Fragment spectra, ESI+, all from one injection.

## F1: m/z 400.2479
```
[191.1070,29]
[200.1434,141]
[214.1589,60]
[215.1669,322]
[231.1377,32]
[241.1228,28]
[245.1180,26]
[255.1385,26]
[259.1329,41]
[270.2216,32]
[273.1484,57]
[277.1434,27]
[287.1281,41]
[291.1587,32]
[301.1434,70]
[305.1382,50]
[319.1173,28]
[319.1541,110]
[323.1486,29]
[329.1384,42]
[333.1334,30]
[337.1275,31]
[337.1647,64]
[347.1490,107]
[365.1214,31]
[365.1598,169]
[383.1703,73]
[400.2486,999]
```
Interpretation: Tentative composition C24H34NO4+. Estimated probability 0.90. Observed at 344 s.
Peak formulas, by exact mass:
191.1070 C12H15O2+
200.1434 C14H18N+
214.1589 C15H20N+
215.1669 C15H21N+•
241.1228 C16H17O2+
245.1180 C15H17O3+
255.1385 C17H19O2+
259.1329 C16H19O3+
270.2216 C19H28N+
273.1484 C17H21O3+
277.1434 C16H21O4+
287.1281 C17H19O4+
301.1434 C18H21O4+
400.2486 precursor

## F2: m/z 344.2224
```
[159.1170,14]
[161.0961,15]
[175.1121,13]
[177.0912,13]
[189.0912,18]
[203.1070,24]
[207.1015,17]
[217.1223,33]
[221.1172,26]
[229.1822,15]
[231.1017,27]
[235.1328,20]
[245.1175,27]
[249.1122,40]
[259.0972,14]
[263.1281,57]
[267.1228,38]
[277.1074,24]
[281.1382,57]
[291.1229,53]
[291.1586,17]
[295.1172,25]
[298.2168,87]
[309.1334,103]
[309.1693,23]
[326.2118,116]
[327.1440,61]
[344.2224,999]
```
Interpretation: Ion C21H30NO3+, likely [M+H]+ of C21H29NO3; structure open. Observed at 340 s.

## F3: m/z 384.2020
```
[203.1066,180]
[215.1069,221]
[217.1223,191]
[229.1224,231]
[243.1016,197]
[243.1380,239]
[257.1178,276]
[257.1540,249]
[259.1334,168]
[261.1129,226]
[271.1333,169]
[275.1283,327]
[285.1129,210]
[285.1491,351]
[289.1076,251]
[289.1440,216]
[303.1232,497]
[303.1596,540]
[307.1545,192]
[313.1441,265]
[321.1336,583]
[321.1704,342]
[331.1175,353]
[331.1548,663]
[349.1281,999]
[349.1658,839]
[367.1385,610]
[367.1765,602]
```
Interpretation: Ion C19H30NO7+, likely [M+NH4]+ of C19H26O7; structure open. Estimated probability 0.98. Observed at 334 s.
Peak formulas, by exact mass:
203.1066 C13H15O2+
217.1223 C14H17O2+
243.1380 C16H19O2+
257.1178 C16H17O3+
257.1540 C17H21O2+
259.1334 C16H19O3+
271.1333 C17H19O3+
275.1283 C16H19O4+
285.1129 C17H17O4+
285.1491 C18H21O3+
289.1076 C16H17O5+
289.1440 C17H21O4+
303.1232 C17H19O5+
303.1596 C18H23O4+
307.1545 C17H23O5+
313.1441 C19H21O4+
321.1336 C17H21O6+
321.1704 C18H25O5+
331.1548 C19H23O5+
349.1658 C19H25O6+
367.1765 C19H27O7+

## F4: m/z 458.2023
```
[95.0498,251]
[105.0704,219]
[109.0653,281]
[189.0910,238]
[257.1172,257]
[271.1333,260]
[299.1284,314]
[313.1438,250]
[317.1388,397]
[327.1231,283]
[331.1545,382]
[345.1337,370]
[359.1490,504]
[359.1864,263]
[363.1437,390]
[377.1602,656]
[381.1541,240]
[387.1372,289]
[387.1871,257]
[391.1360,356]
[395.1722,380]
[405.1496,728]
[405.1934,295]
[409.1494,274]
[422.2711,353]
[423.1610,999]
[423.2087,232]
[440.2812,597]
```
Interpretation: Composition C21H32NO10+; not identified further. Estimated probability 1.00. Observed at 350 s.
Peak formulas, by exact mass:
95.0498 C6H7O+
105.0704 C8H9+
109.0653 C7H9O+
189.0910 C12H13O2+
299.1284 C18H19O4+
313.1438 C19H21O4+
317.1388 C18H21O5+
327.1231 C19H19O5+
331.1545 C19H23O5+
345.1337 C19H21O6+
359.1490 C20H23O6+
363.1437 C19H23O7+
377.1602 C20H25O7+
395.1722 C20H27O8+
409.1494 C20H25O9+

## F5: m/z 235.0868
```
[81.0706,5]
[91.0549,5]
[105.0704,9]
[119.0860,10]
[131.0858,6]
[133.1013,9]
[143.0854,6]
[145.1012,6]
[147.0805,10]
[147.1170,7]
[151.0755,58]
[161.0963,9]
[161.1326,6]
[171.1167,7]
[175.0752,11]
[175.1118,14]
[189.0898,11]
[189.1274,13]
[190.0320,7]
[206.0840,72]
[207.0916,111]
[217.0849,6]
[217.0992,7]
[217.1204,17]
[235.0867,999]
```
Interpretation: Ion C15H11N2O+, likely [M+H]+ of C15H10N2O; structure open. This scan alone may not settle the call. Estimated probability 0.70. Observed at 333 s.
Peak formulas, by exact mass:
91.0549 C7H7+
206.0840 C14H10N2+•
207.0916 C14H11N2+
235.0867 precursor

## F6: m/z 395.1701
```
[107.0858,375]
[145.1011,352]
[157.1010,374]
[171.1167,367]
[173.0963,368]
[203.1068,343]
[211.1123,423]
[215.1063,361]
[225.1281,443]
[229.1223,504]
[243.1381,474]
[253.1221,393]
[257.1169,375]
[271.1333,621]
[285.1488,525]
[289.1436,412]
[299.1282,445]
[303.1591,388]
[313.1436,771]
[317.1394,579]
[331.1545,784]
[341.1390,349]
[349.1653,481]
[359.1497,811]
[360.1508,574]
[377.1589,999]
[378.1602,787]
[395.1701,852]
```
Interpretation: Ion C20H27O8+, likely [M+H]+ of C20H26O8; structure open. Estimated probability 0.95. Observed at 344 s.
Peak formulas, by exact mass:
107.0858 C8H11+
171.1167 C13H15+
203.1068 C13H15O2+
211.1123 C15H15O+
225.1281 C16H17O+
229.1223 C15H17O2+
243.1381 C16H19O2+
271.1333 C17H19O3+
285.1488 C18H21O3+
289.1436 C17H21O4+
299.1282 C18H19O4+
303.1591 C18H23O4+
313.1436 C19H21O4+
317.1394 C18H21O5+
331.1545 C19H23O5+
341.1390 C20H21O5+
349.1653 C19H25O6+
359.1497 C20H23O6+
395.1701 precursor

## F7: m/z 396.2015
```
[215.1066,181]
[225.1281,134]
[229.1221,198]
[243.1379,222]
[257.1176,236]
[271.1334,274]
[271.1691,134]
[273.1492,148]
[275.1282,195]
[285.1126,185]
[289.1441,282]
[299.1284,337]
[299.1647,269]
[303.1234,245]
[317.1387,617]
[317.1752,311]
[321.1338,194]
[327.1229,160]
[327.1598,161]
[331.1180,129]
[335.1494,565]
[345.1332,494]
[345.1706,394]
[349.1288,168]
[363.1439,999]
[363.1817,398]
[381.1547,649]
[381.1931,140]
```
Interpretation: Ion C20H30NO7+, likely [M+NH4]+ of C20H26O7; structure open. Estimated probability 0.86. Observed at 344 s.
Peak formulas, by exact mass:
215.1066 C14H15O2+
229.1221 C15H17O2+
243.1379 C16H19O2+
271.1334 C17H19O3+
273.1492 C17H21O3+
275.1282 C16H19O4+
285.1126 C17H17O4+
289.1441 C17H21O4+
299.1284 C18H19O4+
299.1647 C19H23O3+
303.1234 C17H19O5+
317.1387 C18H21O5+
317.1752 C19H25O4+
321.1338 C17H21O6+
335.1494 C18H23O6+

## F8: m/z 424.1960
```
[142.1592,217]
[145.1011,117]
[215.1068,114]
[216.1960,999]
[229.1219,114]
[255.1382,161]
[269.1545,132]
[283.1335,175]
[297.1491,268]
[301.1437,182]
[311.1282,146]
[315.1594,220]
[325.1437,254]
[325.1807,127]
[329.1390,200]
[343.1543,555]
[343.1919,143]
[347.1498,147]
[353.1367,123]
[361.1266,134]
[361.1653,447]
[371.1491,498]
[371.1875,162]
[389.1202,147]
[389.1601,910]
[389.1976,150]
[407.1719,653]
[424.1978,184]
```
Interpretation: Composition C21H30NO8+; not identified further. Estimated probability 1.00. Observed at 346 s.
Peak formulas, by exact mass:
215.1068 C14H15O2+
255.1382 C17H19O2+
269.1545 C18H21O2+
283.1335 C18H19O3+
297.1491 C19H21O3+
301.1437 C18H21O4+
311.1282 C19H19O4+
315.1594 C19H23O4+
325.1437 C20H21O4+
329.1390 C19H21O5+
343.1543 C20H23O5+
347.1498 C19H23O6+
361.1653 C20H25O6+
371.1491 C21H23O6+
389.1601 C21H25O7+
407.1719 C21H27O8+
424.1978 precursor

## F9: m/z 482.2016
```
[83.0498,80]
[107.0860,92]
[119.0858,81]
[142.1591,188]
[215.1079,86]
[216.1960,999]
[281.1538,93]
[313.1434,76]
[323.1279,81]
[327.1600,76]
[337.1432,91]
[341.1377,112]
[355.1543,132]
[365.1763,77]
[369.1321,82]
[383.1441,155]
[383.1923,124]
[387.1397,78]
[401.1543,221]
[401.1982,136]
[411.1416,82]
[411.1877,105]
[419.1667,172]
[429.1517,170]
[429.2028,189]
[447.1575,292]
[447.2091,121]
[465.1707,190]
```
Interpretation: Composition C23H32NO10+; not identified further. This scan alone may not settle the call. Observed at 345 s.

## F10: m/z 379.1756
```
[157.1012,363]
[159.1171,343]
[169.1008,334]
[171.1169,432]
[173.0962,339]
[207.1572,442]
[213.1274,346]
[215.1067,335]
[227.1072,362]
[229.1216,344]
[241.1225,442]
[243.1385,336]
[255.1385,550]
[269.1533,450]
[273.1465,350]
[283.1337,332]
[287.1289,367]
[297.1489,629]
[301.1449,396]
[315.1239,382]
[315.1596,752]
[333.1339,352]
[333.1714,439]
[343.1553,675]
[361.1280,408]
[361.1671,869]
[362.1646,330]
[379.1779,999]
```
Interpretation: Ion C20H27O7+, likely [M+H]+ of C20H26O7; structure open. Estimated probability 0.91. Observed at 337 s.
Peak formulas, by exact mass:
159.1171 C12H15+
169.1008 C13H13+
171.1169 C13H15+
213.1274 C15H17O+
215.1067 C14H15O2+
227.1072 C15H15O2+
241.1225 C16H17O2+
243.1385 C16H19O2+
255.1385 C17H19O2+
283.1337 C18H19O3+
287.1289 C17H19O4+
297.1489 C19H21O3+
301.1449 C18H21O4+
315.1239 C18H19O5+
315.1596 C19H23O4+
333.1339 C18H21O6+
333.1714 C19H25O5+
343.1553 C20H23O5+
379.1779 precursor

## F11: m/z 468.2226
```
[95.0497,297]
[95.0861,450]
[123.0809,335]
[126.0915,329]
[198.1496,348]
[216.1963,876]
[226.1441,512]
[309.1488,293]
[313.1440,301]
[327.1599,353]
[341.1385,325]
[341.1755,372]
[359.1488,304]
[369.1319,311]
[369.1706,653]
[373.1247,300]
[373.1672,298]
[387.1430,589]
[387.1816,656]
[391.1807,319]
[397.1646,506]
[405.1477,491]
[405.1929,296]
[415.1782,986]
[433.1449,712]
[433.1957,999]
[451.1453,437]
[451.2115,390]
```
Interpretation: Composition C23H34NO9+; not identified further. Estimated probability 0.97. Observed at 349 s.
Peak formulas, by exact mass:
95.0497 C6H7O+
95.0861 C7H11+
123.0809 C8H11O+
198.1496 C11H20NO2+
216.1963 C12H26NO2+
226.1441 C12H20NO3+
309.1488 C20H21O3+
327.1599 C20H23O4+
341.1385 C20H21O5+
341.1755 C21H25O4+
359.1488 C20H23O6+
369.1706 C22H25O5+
387.1816 C22H27O6+
397.1646 C23H25O6+
405.1929 C22H29O7+

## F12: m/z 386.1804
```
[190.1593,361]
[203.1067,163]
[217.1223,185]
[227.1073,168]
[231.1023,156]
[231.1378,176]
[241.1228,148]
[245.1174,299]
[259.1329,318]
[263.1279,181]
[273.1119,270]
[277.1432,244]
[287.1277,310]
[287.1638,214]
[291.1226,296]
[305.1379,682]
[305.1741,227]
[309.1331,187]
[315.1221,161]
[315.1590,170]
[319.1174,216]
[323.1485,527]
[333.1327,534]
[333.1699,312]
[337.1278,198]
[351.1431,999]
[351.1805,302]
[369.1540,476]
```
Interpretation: Composition C18H28NO8+; not identified further. Observed at 349 s.

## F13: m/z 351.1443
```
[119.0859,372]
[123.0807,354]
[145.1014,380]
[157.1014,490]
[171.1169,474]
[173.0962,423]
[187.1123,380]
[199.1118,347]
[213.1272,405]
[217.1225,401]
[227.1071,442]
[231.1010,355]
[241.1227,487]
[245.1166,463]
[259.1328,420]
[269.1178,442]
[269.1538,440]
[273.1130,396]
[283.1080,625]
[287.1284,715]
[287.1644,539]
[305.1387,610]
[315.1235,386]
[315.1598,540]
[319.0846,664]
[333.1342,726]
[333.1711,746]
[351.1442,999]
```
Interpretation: Ion C18H23O7+, likely [M+H]+ of C18H22O7; structure open. Estimated probability 0.86. Observed at 343 s.
Peak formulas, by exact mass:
119.0859 C9H11+
123.0807 C8H11O+
171.1169 C13H15+
187.1123 C13H15O+
199.1118 C14H15O+
213.1272 C15H17O+
217.1225 C14H17O2+
227.1071 C15H15O2+
241.1227 C16H17O2+
259.1328 C16H19O3+
269.1178 C17H17O3+
273.1130 C16H17O4+
287.1284 C17H19O4+
305.1387 C17H21O5+
315.1235 C18H19O5+
333.1342 C18H21O6+
351.1442 precursor

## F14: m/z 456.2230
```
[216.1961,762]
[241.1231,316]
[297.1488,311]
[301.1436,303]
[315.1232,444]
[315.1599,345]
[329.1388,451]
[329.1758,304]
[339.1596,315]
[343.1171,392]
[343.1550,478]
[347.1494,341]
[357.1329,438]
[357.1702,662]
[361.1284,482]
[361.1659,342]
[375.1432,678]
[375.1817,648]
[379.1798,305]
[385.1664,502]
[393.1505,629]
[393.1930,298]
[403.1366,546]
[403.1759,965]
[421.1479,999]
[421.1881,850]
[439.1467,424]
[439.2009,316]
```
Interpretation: Composition C22H34NO9+; not identified further. Estimated probability 1.00. Observed at 343 s.
Peak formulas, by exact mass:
216.1961 C12H26NO2+
241.1231 C16H17O2+
297.1488 C19H21O3+
315.1599 C19H23O4+
329.1388 C19H21O5+
329.1758 C20H25O4+
339.1596 C21H23O4+
343.1550 C20H23O5+
347.1494 C19H23O6+
357.1702 C21H25O5+
361.1284 C19H21O7+
361.1659 C20H25O6+
375.1817 C21H27O6+
385.1664 C22H25O6+
393.1930 C21H29O7+
403.1759 C22H27O7+
421.1881 C22H29O8+

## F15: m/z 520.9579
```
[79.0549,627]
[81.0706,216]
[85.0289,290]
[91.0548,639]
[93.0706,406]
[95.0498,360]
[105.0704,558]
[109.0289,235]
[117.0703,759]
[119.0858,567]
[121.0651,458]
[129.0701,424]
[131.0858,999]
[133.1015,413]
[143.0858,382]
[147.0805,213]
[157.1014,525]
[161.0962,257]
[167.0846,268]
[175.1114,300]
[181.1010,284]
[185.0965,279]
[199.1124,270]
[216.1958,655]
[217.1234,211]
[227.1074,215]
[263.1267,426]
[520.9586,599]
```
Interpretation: Low-mass fragments fit 161.0962 C11H13O+, 143.0858 C11H11+, 131.0858 C10H11+, 129.0701 C10H9+, 121.0651 C8H9O+, 119.0858 C9H11+, 117.0703 C9H9+, 109.0289 C6H5O2+, 105.0704 C8H9+, 95.0498 C6H7O+, 93.0706 C7H9+, 91.0548 C7H7+, 85.0289 C4H5O2+, 81.0706 C6H9+, 79.0549 C6H7+. Observed at 348 s.

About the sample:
Source given for the study: environmental samples
MS platform: Q Exactive
Preparation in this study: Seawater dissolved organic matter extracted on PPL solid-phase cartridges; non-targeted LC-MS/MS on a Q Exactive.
Extract: PPL solid-phase extraction
Setting: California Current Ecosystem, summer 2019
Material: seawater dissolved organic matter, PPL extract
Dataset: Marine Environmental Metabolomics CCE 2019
